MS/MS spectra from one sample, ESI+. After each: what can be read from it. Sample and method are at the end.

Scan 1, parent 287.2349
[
97.1071 : 9
110.1005 : 10
167.0727 : 7
179.1101 : 5
184.1689 : 100 "C11H22NO+"
185.1705 : 15
265.0131 : 8
285.2867 : 5
287.2315 : 23 "C15H31N2O3+ precursor"
]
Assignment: Ion formula probably C15H31N2O3+. This scan alone may not settle the call. (p = 0.76). Eluted at 3.3 min.
Ranked candidates for C15H30N2O3 [M+H]+: carboxymethyl-dimethyl-[3-(octanoylamino)propyl]azanium, CCCCCCCC(=O)NCCC[N+](C)(C)CC(=O)[O-] 0.33; other 0.67

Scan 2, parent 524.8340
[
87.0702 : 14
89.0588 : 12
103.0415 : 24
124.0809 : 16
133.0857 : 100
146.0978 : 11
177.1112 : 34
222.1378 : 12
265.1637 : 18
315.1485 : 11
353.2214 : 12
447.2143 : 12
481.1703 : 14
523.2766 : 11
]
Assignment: Low-mass fragments fit 89.0588 C4H9O2+. Eluted at 3.5 min.

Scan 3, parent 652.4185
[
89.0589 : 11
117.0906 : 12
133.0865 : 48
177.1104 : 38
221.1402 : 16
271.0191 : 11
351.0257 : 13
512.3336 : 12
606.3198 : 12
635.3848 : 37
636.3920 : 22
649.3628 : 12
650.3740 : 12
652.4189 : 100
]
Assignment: Ion formula probably C28H62NO15+. This scan alone may not settle the call. Eluted at 3.1 min.

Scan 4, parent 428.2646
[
86.0648 : 8
89.0616 : 55
91.0736 : 8 "C4H11O2+"
102.0634 : 7
103.0398 : 18 "C4H7O3+"
133.0874 : 100 "C6H13O3+"
134.0900 : 8
175.0957 : 11 "C8H15O4+"
177.1120 : 43 "C8H17O4+"
178.1175 : 14
203.1267 : 8 "C10H19O4+"
221.1396 : 21 "C10H21O5+"
265.1661 : 9 "C12H25O6+"
353.2170 : 15
]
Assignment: Ion formula probably C22H38NO7+. The call may need more than this one scan. (p = 0.52). Eluted at 3.3 min.

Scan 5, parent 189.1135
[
83.0858 : 17 "C6H11+"
97.1058 : 17
98.1038 : 6
125.0982 : 20
126.0991 : 20
153.0911 : 16 "C9H13O2+ loss of 2 H2O"
164.9845 : 11
171.1028 : 100 "C9H15O3+ loss of H2O"
172.0405 : 11
172.1105 : 14
173.1038 : 15
189.1131 : 63 "C9H17O4+ precursor"
]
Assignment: [M+H]+ of C9H16O4; best candidate, uncertain: Azelaic acid, O=C(O)CCCCCCCC(=O)O. This scan alone may not settle the call. (p = 0.66). Eluted at 3.1 min.
Ranked candidates for C9H16O4 [M+H]+: Azelaic acid, O=C(O)CCCCCCCC(=O)O 0.66; other 0.34

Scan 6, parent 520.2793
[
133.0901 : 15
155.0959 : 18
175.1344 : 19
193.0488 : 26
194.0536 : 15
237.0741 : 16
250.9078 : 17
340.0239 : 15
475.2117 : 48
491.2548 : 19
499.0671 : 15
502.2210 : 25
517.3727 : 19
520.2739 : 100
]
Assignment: No confident match or formula. Eluted at 3.4 min.

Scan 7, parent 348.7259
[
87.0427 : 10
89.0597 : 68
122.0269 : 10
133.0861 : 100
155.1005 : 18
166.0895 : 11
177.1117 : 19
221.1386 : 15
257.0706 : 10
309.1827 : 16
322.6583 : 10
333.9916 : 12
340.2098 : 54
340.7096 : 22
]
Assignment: Low-mass fragments fit 89.0597 C4H9O2+, 87.0427 C4H7O2+. Possible markers: 89.0597 (polyethylene glycol unit). Eluted at 3.1 min.

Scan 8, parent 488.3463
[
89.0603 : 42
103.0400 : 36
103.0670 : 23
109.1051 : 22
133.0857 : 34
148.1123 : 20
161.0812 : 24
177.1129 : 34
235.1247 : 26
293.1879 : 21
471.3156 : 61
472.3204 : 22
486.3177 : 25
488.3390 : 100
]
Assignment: Mass differences fit NH3 to 471.3156. Low-mass fragments fit 89.0603 C4H9O2+. Possible markers: 89.0603 (polyethylene glycol unit). Eluted at 3.4 min.

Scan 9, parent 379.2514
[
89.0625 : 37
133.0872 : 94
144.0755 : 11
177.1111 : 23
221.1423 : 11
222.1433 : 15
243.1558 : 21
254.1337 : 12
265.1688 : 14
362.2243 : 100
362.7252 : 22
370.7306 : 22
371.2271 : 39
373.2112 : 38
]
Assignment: Mass differences fit NH3 to 362.2243. Eluted at 3.1 min.

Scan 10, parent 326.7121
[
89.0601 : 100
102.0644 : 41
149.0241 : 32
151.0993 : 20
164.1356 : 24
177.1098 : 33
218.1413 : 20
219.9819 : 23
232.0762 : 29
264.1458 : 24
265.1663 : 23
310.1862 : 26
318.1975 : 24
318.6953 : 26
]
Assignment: Low-mass fragments fit 102.0644 C3H8N3O+, 89.0601 C4H9O2+. Possible markers: 89.0601 (polyethylene glycol unit). Eluted at 3.0 min.

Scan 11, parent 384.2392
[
87.0462 : 29
89.0596 : 100 "C4H9O2+"
107.0690 : 11 "C4H11O3+"
124.0798 : 11
133.0859 : 68 "C6H13O3+"
146.0912 : 13
175.1001 : 11
177.1126 : 89 "C8H17O4+"
199.1248 : 14
205.1457 : 14
221.1402 : 70 "C10H21O5+"
223.1486 : 10
353.2116 : 16
372.2343 : 20
]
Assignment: Ion formula probably C18H35NNaO6+. This ion alone may not settle the call. (p = 0.53). Eluted at 3.2 min.

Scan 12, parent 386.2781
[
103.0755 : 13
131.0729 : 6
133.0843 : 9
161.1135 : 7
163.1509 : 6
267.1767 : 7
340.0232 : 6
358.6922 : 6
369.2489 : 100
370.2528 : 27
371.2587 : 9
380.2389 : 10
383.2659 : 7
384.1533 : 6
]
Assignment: Formula candidates: C23H36N3O2+ (59% of fragment height). If right, neutral C23H35N3O2, [M+H]+. If C23H36N3O2+: fragments: 369.2489 C23H33N2O2+, 267.1767 C19H23O+, 103.0755 C5H11O2+. Mass differences fit NH3 to 369.2489. Eluted at 3.0 min.

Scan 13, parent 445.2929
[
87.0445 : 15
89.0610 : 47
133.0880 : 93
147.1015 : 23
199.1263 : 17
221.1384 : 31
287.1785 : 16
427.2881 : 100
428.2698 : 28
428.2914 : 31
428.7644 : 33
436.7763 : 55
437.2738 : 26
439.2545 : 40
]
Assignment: Mass differences fit NH3 to 428.2698. Low-mass fragments fit 89.0610 C4H9O2+, 87.0445 C4H7O2+. Possible markers: 89.0610 (polyethylene glycol unit). Eluted at 3.3 min.

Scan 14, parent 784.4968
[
88.0519 : 3
89.0688 : 2
131.0699 : 2 "C6H11O3+"
133.0853 : 18 "C6H13O3+"
175.1172 : 2
177.1111 : 8 "C8H17O4+"
178.1106 : 3
397.2579 : 3 "C22H37O6+"
619.9240 : 3
767.3915 : 2
767.4622 : 15 "C34H71O18+ loss of NH3"
768.4425 : 2
782.4692 : 4
784.4901 : 100 "C34H74NO18+ precursor"
]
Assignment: [M+NH4]+ of C34H70O18, probably HO-PEG17-OH, OCCOCCOCCOCCOCCOCCOCCOCCOCCOCCOCCOCCOCCOCCOCCOCCOCCO. This scan alone may not settle the call. (p = 0.75). Eluted at 3.2 min.
Ranked candidates for C34H70O18 [M+NH4]+: HO-PEG17-OH, OCCOCCOCCOCCOCCOCCOCCOCCOCCOCCOCCOCCOCCOCCOCCOCCOCCO 0.75; other 0.25

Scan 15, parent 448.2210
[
87.0439 : 6 "C4H7O2+"
89.0597 : 33 "C4H9O2+"
124.0824 : 6
133.0873 : 53 "C6H13O3+"
155.0980 : 5
177.1120 : 51 "C8H17O4+"
193.0498 : 100 "C10H9O4+"
194.0524 : 12
199.1251 : 12
221.1357 : 17 "C10H21O5+"
237.0741 : 39 "C12H13O5+"
428.2983 : 5
431.1903 : 61 "C20H31O10+ loss of NH3"
432.1953 : 12
]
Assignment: Ion formula probably C20H34NO10+. (p = 0.64). Eluted at 3.3 min.

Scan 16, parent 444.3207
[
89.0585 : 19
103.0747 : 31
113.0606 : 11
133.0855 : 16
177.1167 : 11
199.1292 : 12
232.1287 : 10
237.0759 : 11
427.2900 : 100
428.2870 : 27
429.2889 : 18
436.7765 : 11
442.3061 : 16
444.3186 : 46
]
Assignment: Low-mass fragments fit 89.0585 C4H9O2+. Possible markers: 89.0585 (polyethylene glycol unit). Eluted at 3.3 min.

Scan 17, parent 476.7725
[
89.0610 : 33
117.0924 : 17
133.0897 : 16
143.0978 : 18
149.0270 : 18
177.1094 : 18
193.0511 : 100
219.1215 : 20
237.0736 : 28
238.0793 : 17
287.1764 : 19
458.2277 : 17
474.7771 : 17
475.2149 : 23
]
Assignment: Low-mass fragments fit 117.0924 C6H13O2+, 89.0610 C4H9O2+. Possible markers: 89.0610 (polyethylene glycol unit). Eluted at 3.4 min.

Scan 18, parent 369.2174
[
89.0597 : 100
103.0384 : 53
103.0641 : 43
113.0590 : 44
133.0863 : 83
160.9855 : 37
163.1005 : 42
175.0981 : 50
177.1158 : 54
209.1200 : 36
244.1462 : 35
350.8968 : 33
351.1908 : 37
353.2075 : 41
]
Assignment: Low-mass fragments fit 103.0384 C4H7O3+, 89.0597 C4H9O2+. Possible markers: 89.0597 (polyethylene glycol unit). Eluted at 3.2 min.

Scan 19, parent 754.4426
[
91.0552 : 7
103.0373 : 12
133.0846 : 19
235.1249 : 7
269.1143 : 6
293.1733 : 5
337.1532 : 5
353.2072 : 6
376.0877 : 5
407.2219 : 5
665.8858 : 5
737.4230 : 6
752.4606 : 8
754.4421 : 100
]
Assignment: Low-mass fragments fit 103.0373 C4H7O3+. Eluted at 3.2 min.

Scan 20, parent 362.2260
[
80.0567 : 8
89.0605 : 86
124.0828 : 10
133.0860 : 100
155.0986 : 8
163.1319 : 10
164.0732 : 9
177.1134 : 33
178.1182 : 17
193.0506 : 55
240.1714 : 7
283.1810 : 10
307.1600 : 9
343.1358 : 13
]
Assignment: Low-mass fragments fit 163.1319 C8H19O3+, 89.0605 C4H9O2+. Possible markers: 89.0605 (polyethylene glycol unit). Eluted at 3.2 min.

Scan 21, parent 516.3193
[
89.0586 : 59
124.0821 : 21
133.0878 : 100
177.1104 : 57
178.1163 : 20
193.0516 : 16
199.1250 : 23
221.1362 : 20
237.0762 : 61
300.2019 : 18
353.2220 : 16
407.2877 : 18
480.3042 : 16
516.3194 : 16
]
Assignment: Low-mass fragments fit 89.0586 C4H9O2+. Possible markers: 89.0586 (polyethylene glycol unit). Eluted at 3.5 min.

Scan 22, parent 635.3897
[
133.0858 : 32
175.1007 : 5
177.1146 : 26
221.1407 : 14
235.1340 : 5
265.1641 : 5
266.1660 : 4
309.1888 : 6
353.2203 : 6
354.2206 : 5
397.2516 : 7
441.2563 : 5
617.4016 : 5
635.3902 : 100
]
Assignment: [M+H]+ of C28H58O15; a weak lead is HO-PEG14-OH, OCCOCCOCCOCCOCCOCCOCCOCCOCCOCCOCCOCCOCCOCCO or something close to it. Eluted at 3.0 min.

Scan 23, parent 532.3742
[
89.0614 : 68 "C4H9O2+"
131.0697 : 17 "C6H11O3+"
133.0866 : 100 "C6H13O3+"
145.0849 : 11 "C7H13O3+"
177.1119 : 32 "C8H17O4+"
191.1334 : 10
237.0857 : 12
243.1507 : 19
515.3384 : 28 "C24H51O11+ loss of NH3"
516.3165 : 14
524.8282 : 67
525.3281 : 39
525.8369 : 13
532.3663 : 69 "C24H54NO11+ precursor"
]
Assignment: Ion formula probably C24H54NO11+. This scan alone may not settle the call. (p = 0.78). Eluted at 3.5 min.
Ranked candidates for C24H50O11 [M+NH4]+: CCCCOCCOCCOCCOCCOCCOCCOCCOCCOCCOCCO 0.21; other 0.79

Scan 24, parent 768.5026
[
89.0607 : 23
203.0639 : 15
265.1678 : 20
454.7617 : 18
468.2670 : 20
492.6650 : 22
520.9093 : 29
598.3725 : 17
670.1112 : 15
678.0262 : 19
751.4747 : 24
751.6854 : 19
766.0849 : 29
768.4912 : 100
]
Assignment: Mass differences fit NH3 to 751.4747. Low-mass fragments fit 89.0607 C4H9O2+. Possible markers: 89.0607 (polyethylene glycol unit). Eluted at 3.2 min.

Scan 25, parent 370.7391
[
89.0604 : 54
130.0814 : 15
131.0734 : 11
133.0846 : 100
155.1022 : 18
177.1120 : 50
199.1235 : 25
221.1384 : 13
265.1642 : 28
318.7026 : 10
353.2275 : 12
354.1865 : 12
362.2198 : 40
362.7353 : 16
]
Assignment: Low-mass fragments fit 89.0604 C4H9O2+. Possible markers: 89.0604 (polyethylene glycol unit). Eluted at 3.2 min.

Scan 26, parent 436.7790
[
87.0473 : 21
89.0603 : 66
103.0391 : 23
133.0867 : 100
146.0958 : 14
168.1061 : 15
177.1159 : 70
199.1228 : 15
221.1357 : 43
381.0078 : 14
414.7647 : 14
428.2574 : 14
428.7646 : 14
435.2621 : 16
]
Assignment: Low-mass fragments fit 89.0603 C4H9O2+. Possible markers: 89.0603 (polyethylene glycol unit). Eluted at 3.3 min.

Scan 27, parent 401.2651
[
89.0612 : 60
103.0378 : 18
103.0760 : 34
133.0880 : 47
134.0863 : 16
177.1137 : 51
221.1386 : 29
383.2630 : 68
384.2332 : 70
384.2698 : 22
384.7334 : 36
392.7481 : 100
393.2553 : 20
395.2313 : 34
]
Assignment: Low-mass fragments fit 103.0378 C4H7O3+, 89.0612 C4H9O2+. Possible markers: 89.0612 (polyethylene glycol unit). Eluted at 3.2 min.

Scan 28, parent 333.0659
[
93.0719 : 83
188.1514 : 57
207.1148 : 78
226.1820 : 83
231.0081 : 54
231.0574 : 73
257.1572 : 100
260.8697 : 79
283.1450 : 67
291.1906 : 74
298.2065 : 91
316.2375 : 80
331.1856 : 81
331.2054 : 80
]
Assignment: The ion is C12H14N4NaO4S+. This ion alone may not settle the call. Eluted at 3.5 min.

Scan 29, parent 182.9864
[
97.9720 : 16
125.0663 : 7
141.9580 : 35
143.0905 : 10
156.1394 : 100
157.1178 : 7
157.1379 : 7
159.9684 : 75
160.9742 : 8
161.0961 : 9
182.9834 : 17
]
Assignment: Likely inorganic or metal-containing ion. This scan alone may not settle the call. (p = 0.74). Eluted at 3.3 min.

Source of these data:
Organism: Homo sapiens
Instrument: maXis
Preparation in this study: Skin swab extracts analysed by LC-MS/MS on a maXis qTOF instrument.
Material: skin swab extract
Dataset: skin swabs
Tags: skin swabs, lesions
Repository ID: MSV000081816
